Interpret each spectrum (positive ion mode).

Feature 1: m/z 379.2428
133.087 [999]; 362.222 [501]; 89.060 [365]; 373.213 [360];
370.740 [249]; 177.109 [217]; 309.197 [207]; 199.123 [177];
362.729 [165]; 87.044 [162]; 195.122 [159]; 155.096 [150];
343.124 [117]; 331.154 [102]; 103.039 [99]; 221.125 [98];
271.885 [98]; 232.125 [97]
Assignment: By mass alone: 89.060 C4H9O2+, 87.044 C4H7O2+. Possible markers: 89.060 (polyethylene glycol unit). RT = 190 s

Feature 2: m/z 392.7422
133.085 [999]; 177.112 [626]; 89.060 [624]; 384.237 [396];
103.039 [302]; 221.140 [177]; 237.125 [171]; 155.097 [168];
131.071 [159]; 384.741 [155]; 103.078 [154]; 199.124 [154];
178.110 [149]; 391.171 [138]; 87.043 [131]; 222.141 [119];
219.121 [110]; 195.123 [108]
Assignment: By mass alone: 89.060 C4H9O2+, 87.043 C4H7O2+. Possible markers: 89.060 (polyethylene glycol unit). RT = 193 s

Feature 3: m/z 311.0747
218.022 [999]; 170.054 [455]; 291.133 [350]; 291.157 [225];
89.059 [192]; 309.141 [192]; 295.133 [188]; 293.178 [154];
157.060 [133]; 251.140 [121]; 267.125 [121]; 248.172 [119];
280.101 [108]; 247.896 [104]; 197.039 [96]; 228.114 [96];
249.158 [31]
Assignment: Mass differences fit C2H8NO4P to 170.054. By mass alone: 89.059 C4H9O2+. Possible markers: 89.059 (polyethylene glycol unit). RT = 194 s

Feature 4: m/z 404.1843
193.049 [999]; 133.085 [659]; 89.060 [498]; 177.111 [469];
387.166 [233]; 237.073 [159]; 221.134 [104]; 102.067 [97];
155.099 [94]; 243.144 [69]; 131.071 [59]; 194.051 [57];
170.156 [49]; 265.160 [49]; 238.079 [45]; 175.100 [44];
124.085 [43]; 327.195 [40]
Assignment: By mass alone: 89.060 C4H9O2+. Possible markers: 89.060 (polyethylene glycol unit). Ranked ion formulas (unconfirmed): C17H30N3O6S+ (87% of fragment height). RT = 195 s

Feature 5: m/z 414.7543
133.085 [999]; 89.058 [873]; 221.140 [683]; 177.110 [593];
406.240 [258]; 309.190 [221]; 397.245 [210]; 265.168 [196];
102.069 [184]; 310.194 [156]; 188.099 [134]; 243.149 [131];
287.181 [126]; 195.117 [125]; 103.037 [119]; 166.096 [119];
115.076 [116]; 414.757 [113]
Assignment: By mass alone: 103.037 C4H7O3+, 89.058 C4H9O2+. Possible markers: 89.058 (polyethylene glycol unit). RT = 196 s

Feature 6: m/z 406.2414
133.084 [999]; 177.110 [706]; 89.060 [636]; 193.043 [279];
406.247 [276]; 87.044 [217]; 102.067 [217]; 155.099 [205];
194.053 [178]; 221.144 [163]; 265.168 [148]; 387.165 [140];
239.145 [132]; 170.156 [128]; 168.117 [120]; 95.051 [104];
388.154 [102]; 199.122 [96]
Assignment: By mass alone: 89.060 C4H9O2+, 87.044 C4H7O2+. Possible markers: 89.060 (polyethylene glycol unit). RT = 196 s

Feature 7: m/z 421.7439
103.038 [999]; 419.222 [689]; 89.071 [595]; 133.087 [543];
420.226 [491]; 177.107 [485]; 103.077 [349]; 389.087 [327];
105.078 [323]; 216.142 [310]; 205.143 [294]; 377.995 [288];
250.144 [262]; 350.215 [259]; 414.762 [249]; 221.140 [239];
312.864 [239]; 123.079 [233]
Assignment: By mass alone: 103.038 C4H7O3+, 89.071 C3H9N2O+. RT = 198 s

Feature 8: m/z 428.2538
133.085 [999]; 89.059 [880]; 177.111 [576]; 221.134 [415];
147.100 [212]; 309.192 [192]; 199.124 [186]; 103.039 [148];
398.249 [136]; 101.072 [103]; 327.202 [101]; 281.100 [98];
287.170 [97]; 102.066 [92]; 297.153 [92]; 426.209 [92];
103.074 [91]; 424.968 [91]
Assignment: Ion formula probably C19H34N5O6+. The call may need more than this one scan. (p = 0.55). RT = 199 s.
Ranked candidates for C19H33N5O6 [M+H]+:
- CC(C)C(N)C(=O)NCC(=O)N1CCCC1C(=O)NC(C(=O)NCC(=O)O)C(C)C (in silico), p=0.07
- CC(C)C(N)C(=O)N1CCCC1C(=O)NCC(=O)NC(C(=O)NCC(=O)O)C(C)C, p=0.05
- other, p=0.88
Peak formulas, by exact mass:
- 89.059 C4H9O2+
- 101.072 C4H9N2O+
- 102.066 C3H8N3O+
- 103.039 C4H7O3+
- 133.085 C6H13O3+
- 199.124 C13H15N2+
- 281.100 C14H17O6+
- 287.170 C12H23N4O4+
- 297.153 C13H21N4O4+
- 309.192 C15H25N4O3+
- 327.202 C15H27N4O4+

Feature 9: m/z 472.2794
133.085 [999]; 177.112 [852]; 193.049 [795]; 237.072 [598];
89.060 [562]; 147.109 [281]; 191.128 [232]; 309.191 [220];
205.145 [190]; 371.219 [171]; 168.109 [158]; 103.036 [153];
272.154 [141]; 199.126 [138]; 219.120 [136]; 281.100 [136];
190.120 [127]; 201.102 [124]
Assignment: Ion formula probably C20H42NO11+. This scan alone may not settle the call. (p = 0.73). RT = 205 s.
Peak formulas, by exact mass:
- 89.060 C4H9O2+
- 133.085 C6H13O3+
- 177.112 C8H17O4+
- 191.128 C9H19O4+
- 193.049 C10H9O4+
- 205.145 C10H21O4+
- 219.120 C10H19O5+
- 309.191 C14H29O7+

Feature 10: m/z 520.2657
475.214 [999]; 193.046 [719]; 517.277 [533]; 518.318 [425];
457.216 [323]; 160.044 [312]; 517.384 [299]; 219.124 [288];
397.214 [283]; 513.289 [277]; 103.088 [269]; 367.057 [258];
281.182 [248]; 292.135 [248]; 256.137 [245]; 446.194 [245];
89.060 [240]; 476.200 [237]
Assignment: By mass alone: 103.088 C4H11N2O+, 89.060 C4H9O2+. Possible markers: 89.060 (polyethylene glycol unit). RT = 205 s

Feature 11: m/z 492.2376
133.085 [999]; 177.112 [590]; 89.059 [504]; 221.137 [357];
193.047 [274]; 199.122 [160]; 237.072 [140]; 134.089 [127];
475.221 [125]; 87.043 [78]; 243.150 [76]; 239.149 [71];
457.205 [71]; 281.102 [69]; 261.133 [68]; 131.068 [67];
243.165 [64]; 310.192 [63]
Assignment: Likely formula C22H34O11 ([M+NH4]+, ion C22H38NO11+). This scan alone may not settle the call. (p = 0.82). RT = 207 s.
Peak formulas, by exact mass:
- 87.043 C4H7O2+
- 89.059 C4H9O2+
- 133.085 C6H13O3+
- 177.112 C8H17O4+
- 193.047 C10H9O4+
- 221.137 C10H21O5+
- 239.149 C10H23O6+
- 261.133 C12H21O6+
- 457.205 C22H33O10+ (loss of H2O + NH3)
- 475.221 C22H35O11+ (loss of NH3)

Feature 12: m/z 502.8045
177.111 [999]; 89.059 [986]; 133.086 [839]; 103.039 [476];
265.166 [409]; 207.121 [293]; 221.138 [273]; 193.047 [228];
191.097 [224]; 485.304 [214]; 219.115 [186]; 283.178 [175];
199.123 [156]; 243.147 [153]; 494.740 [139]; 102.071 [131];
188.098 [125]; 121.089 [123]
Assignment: By mass alone: 89.059 C4H9O2+. Possible markers: 89.059 (polyethylene glycol unit). RT = 208 s

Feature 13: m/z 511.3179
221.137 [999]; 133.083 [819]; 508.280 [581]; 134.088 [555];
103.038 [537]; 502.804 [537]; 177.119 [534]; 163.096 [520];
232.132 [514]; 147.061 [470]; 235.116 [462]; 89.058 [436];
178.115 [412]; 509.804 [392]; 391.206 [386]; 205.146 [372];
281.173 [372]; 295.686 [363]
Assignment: By mass alone: 103.038 C4H7O3+, 89.058 C4H9O2+. Possible markers: 89.058 (polyethylene glycol unit). RT = 208 s

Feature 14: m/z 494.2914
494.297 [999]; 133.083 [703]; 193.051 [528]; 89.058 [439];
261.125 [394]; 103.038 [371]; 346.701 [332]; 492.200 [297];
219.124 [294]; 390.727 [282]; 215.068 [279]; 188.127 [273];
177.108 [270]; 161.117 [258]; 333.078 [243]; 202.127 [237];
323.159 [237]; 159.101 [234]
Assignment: By mass alone: 103.038 C4H7O3+, 89.058 C4H9O2+. Possible markers: 89.058 (polyethylene glycol unit). RT = 208 s

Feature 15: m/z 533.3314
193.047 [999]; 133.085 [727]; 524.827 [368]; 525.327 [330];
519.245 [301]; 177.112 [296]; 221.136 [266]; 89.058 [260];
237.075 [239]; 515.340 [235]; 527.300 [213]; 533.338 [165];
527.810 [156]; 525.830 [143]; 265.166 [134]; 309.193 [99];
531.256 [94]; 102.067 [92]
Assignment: Ion formula probably C27H49O10+. The call may need more than this one scan. (p = 0.59). RT = 209 s.
Peak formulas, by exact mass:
- 133.085 C6H13O3+
- 177.112 C8H17O4+
- 193.047 C10H9O4+
- 221.136 C10H21O5+
- 237.075 C12H13O5+
- 265.166 C12H25O6+
- 309.193 C14H29O7+

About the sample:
Species: Homo sapiens
Mass spectrometer: maXis
Preparation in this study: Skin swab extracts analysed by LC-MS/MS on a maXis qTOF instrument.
Material: skin swab extract
Dataset: skin swabs
Accession: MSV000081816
